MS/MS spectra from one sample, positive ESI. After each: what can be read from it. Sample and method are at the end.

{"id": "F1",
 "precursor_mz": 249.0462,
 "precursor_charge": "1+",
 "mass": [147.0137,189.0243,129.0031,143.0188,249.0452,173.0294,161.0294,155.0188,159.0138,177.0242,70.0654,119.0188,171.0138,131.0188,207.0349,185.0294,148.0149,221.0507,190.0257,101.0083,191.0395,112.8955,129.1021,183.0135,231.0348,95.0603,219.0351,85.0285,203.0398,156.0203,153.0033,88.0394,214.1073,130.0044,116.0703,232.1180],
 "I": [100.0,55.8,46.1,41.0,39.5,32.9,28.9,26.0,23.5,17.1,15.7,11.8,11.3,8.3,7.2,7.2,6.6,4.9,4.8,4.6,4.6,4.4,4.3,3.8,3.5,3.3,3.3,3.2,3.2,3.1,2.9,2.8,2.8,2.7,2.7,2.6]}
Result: Mass differences fit C2H4O2 to 189.0243. Retention time: 0.3 min.

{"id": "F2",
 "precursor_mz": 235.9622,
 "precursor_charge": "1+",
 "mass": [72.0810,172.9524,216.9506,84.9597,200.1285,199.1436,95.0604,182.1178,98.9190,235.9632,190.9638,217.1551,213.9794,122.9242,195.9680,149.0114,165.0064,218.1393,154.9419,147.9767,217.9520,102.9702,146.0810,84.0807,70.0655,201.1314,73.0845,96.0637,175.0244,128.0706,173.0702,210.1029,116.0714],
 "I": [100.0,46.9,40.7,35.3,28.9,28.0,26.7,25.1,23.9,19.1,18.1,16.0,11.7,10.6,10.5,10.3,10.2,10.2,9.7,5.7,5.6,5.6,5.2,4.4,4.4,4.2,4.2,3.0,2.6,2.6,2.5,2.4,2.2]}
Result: Reads as inorganic or metal-containing ion. A better scan would help confirm this. Retention time: 0.2 min.

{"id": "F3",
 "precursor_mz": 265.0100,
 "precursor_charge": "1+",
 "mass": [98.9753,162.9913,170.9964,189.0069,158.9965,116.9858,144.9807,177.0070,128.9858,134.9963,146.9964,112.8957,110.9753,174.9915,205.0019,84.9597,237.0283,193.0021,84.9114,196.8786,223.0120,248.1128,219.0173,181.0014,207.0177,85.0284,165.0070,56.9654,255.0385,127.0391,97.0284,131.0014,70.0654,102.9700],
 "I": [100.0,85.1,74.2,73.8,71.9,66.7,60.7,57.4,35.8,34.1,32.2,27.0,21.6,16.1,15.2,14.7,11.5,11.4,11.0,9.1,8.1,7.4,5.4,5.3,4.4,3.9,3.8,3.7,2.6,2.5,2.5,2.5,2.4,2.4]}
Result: Probably not a sample metabolite as such: calcium adduct ion, CaC6H11NO8+. Retention time: 0.3 min.

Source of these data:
Species: Homo sapiens
MS platform: Q Exactive
Study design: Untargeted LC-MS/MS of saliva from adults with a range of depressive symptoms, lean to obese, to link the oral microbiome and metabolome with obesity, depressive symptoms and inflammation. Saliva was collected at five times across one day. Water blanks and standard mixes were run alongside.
Time: 12:00 h
Material: saliva
Extract: 80% methanol
Title: SEED - Saliva Dataset
Tags: saliva, human, SEED
Accession: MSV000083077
